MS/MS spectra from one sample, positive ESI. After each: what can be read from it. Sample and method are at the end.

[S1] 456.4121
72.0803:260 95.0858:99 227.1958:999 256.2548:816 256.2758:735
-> By mass alone: 95.0858 C7H11+, 72.0803 C4H10N+. No confident formula. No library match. Retention time: 2078 s.

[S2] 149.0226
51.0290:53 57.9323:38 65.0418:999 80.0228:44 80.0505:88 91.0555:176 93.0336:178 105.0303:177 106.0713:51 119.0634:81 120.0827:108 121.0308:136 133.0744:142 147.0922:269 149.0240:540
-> No confident formula. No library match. Retention time: 2085 s.

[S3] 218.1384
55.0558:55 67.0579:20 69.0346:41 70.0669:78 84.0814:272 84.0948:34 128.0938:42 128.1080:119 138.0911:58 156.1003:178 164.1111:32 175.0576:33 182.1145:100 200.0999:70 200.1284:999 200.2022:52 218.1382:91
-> Mass differences fit H2O to 200.1284. Ion formula probably C10H20NO4+. This spectrum alone may not be enough to confirm it. Retention time: 2087 s.

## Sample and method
Source given for the study: vinegar
Mass spectrometer: Agilent 5977B,  TripleTOF5600
Material: commercial vinegar
Dataset: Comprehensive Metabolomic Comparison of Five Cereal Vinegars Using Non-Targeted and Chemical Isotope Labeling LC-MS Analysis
